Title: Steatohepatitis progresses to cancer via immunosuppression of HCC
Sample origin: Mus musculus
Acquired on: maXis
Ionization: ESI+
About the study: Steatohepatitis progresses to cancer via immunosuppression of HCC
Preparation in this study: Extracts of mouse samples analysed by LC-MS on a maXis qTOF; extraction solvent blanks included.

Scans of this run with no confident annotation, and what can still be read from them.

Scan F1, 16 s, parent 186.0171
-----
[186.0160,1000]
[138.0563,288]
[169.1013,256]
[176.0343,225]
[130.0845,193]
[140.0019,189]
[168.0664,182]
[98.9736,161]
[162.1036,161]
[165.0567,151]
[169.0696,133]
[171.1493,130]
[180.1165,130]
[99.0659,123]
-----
Ion formula probably C5H9KNO4+. This ion alone may not settle the call.

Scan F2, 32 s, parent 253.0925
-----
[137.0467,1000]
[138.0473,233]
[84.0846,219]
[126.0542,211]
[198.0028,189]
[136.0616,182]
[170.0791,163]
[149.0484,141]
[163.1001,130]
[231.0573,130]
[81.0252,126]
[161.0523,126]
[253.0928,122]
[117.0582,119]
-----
Ion formula probably C10H13N4O4+. This scan alone may not settle the call.
Fragment ions: 136.0616 C4H10NO4+ (C6H3N3 lost) | 137.0467 C5H5N4O+ (C5H8O3 lost) | 253.0928 C10H13N4O4+ precursor

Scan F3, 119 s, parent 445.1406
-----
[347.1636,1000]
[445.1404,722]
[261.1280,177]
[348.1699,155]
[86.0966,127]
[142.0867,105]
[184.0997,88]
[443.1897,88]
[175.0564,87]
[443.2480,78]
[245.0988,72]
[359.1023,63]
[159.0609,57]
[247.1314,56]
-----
Precursor loses H3PO4 to 347.1636. Fragments with one fitting formula: 86.0966 C5H12N+.

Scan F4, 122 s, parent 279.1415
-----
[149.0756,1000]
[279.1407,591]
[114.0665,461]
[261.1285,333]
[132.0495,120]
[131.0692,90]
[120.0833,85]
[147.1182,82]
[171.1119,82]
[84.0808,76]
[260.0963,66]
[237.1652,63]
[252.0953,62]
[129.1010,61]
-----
Fragments with one fitting formula: 147.1182 C11H15+, 84.0808 C5H10N+.

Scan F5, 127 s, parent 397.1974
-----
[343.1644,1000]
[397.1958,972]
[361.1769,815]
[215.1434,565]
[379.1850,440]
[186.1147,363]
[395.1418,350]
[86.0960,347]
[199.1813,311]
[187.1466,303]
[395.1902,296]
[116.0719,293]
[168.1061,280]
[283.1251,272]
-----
Precursor loses H2O to 379.1850, 2 H2O to 361.1769, 3 H2O to 343.1644. Fragments with one fitting formula: 116.0719 C5H10NO2+, 86.0960 C5H12N+. Often a marker: 86.0960 (leucine or isoleucine immonium); isomers are possible. Ranked ion formulas (unconfirmed): C17H30N2NaO7+, score 0.09.

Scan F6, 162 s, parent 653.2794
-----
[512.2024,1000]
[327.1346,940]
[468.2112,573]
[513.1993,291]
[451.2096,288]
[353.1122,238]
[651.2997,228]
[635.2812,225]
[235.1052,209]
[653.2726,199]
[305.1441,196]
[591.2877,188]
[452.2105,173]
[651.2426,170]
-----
Unknown.

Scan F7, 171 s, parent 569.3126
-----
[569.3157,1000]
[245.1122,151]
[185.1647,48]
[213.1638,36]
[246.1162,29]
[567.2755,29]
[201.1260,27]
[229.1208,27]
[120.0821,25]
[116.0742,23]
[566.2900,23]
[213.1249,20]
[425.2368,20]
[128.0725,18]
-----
Fragments with one fitting formula: 120.0821 C8H10N+. Often a marker: 120.0821 (phenylalanine immonium); isomers are possible.

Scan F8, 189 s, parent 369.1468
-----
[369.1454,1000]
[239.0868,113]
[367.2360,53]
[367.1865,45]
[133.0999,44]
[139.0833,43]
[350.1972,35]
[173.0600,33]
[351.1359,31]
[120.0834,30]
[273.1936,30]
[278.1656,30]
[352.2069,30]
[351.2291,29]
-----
Precursor loses H2O to 351.1359.

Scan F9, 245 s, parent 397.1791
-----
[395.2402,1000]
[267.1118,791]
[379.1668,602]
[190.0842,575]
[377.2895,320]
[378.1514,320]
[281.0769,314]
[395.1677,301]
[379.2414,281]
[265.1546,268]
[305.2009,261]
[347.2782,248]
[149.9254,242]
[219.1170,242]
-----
Ion C19H29N2O5S+, likely [M+H]+ of C19H28N2O5S; structure open. This scan alone may not settle the call.
Fragment ions: 265.1546 C14H21N2O3+ (C5H8O2S lost) | 267.1118 C16H15N2O2+ (C3H14O3S lost) | 281.0769 C16H13N2OS+ (C3H16O4 lost) | 379.1668 C19H27N2O4S+ (H2O lost)
Chance of each structure for C19H28N2O5S [M+H]+: CC(C)(CO)C(O)C(=O)NCCC(=O)NCCSC(=O)Cc1ccccc1 (in silico), p=19% | none of these, p=81%

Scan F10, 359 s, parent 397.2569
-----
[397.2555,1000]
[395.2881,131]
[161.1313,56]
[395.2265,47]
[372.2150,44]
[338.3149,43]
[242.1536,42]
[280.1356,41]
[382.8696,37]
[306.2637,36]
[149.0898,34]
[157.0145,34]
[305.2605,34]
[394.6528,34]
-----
Unassigned.

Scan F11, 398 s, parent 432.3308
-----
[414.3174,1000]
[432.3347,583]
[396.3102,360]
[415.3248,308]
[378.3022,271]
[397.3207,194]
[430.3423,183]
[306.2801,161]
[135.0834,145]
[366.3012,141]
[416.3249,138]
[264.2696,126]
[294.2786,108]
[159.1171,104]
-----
Precursor loses 2 H2O to 396.3102, 3 H2O to 378.3022.

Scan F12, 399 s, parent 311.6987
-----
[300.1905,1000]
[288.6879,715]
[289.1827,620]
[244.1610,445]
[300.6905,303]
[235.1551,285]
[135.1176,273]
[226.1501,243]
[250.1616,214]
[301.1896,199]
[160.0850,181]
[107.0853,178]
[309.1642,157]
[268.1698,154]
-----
Unassigned.

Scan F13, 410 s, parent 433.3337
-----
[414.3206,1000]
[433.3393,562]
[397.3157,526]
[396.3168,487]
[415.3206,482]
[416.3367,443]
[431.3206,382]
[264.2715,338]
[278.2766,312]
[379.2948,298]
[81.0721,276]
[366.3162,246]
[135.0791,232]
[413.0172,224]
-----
Ion formula probably C27H45O4+. This scan alone may not settle the call. Some main peaks are unassigned, so the spectrum may be mixed.

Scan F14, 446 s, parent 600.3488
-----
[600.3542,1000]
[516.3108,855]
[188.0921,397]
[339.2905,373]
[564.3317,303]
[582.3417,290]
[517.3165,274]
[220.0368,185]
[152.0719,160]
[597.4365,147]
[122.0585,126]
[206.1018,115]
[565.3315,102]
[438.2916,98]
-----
Precursor loses H2O to 582.3417, 2 H2O to 564.3317. Ranked ion formulas (unconfirmed): C25H56NNaO11P+, score 0.76; C29H50N3O10+, score 0.20. Under C25H56NNaO11P+: peaks explained: 582.3417 C25H54NNaO10P+, 206.1018 C8H16NO5+, 188.0921 C8H14NO4+, 152.0719 C8H10NO2+.

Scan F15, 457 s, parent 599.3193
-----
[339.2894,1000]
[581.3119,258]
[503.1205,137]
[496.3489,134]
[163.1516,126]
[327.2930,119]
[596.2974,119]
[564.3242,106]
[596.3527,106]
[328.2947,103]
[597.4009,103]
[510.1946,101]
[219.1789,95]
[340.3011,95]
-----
A weak lead: LPI 18:1, C27H51O12P, [M+H]+.
Fragment ions: 327.2930 C20H39O3+ | 339.2894 C21H39O3+ | 581.3119 C27H50O11P+ (H2O lost)

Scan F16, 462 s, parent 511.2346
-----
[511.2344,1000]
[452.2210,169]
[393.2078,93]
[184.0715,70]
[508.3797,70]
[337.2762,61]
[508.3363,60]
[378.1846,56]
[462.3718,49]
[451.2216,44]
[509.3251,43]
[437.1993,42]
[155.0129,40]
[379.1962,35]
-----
Precursor loses C5H8O4 to 379.1962.

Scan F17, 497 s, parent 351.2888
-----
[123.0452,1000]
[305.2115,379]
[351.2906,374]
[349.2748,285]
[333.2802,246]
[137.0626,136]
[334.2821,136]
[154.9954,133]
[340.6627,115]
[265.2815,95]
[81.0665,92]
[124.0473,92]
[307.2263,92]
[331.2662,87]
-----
Ion formula probably C22H39O3+.
Fragment ions: 123.0452 C7H7O2+ | 307.2263 C19H31O3+ (C3H8 lost) | 333.2802 C22H37O2+ (H2O lost) | 351.2906 C22H39O3+ precursor

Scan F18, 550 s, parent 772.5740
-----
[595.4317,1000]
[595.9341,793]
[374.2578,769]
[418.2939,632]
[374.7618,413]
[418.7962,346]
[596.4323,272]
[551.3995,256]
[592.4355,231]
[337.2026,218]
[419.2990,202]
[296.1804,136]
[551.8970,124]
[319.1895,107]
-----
Ion formula probably C44H79NNaO8+. This ion alone may not settle the call.
Fragment ions: 551.3995 C32H55O7+ | 595.4317 C36H60NaO5+ (C8H19NO3 lost)

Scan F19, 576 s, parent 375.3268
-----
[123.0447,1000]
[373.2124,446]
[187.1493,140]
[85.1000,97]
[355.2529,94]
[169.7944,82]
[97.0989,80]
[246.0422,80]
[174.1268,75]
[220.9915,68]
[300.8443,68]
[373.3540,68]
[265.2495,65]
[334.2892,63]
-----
Fragments with one fitting formula: 85.1000 C6H13+.

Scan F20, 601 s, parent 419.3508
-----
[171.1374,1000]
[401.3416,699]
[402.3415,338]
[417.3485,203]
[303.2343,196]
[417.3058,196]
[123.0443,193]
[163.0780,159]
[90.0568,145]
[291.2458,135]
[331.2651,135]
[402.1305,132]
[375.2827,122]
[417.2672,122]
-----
Ion formula probably C27H47O3+. This scan alone may not settle the call.
Fragment ions: 123.0443 C7H7O2+ | 171.1374 C10H19O2+ | 303.2343 C20H31O2+ (C7H16O lost) | 331.2651 C22H35O2+ (C5H12O lost) | 401.3416 C27H45O2+ (H2O lost)

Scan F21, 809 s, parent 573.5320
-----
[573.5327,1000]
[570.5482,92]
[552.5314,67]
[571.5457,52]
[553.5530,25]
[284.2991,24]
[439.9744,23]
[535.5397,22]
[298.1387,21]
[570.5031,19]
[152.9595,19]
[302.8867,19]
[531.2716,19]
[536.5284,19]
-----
Not annotated.

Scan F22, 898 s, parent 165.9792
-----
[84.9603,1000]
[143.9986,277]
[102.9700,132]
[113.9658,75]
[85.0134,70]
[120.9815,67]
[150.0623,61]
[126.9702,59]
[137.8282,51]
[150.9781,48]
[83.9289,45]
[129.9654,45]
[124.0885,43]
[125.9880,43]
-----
Reads as inorganic or metal-containing ion.
